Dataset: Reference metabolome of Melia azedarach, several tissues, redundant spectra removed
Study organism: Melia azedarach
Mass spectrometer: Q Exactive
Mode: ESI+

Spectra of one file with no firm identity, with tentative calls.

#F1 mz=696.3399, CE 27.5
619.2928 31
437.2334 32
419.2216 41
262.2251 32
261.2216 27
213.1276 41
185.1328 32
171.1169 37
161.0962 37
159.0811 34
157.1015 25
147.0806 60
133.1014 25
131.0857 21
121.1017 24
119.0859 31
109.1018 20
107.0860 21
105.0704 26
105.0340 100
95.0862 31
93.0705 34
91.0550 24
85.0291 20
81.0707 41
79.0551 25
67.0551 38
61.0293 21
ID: Small ions: 171.1169 C13H15+, 157.1015 C12H13+, 133.1014 C10H13+, 131.0857 C10H11+, 121.1017 C9H13+, 119.0859 C9H11+, 109.1018 C8H13+, 107.0860 C8H11+, 105.0704 C8H9+, 95.0862 C7H11+, 93.0705 C7H9+, 91.0550 C7H7+, 85.0291 C4H5O2+. Possible markers: 91.0550 (benzyl or tropylium).

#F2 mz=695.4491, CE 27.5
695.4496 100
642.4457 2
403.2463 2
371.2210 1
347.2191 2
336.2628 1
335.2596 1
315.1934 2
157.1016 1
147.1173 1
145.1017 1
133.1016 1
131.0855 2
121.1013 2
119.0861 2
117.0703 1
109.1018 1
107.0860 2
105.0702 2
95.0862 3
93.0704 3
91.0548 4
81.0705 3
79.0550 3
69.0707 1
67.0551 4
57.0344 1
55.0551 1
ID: Ion formula probably C40H64NaO8+.
Fragment ions: 695.4496: C40H64NaO8+ precursor; 403.2463: C22H36NaO5+; 371.2210: C21H32NaO4+; 347.2191: C19H32NaO4+; 335.2596: C21H35O3+; 315.1934: C18H28NaO3+; 157.1016: C12H13+; 147.1173: C11H15+; 145.1017: C11H13+; 133.1016: C10H13+; 131.0855: C10H11+; 121.1013: C9H13+; 119.0861: C9H11+; 117.0703: C9H9+; 109.1018: C8H13+; 107.0860: C8H11+; 105.0702: C8H9+; 95.0862: C7H11+; 93.0704: C7H9+; 91.0548: C7H7+; 81.0705: C6H9+; 79.0550: C6H7+; 69.0707: C5H9+; 67.0551: C5H7+; 57.0344: C3H5O+; 55.0551: C4H7+

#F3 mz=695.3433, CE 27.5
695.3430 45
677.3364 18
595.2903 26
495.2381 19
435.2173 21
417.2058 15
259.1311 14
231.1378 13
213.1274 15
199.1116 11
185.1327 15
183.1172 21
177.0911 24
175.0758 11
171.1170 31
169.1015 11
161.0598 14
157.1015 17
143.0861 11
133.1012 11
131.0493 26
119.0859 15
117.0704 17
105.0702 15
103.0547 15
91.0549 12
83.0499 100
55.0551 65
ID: Small ions: 171.1170 C13H15+, 169.1015 C13H13+, 157.1015 C12H13+, 143.0861 C11H11+, 133.1012 C10H13+, 119.0859 C9H11+, 117.0704 C9H9+, 105.0702 C8H9+, 103.0547 C8H7+, 91.0549 C7H7+, 83.0499 C5H7O+.
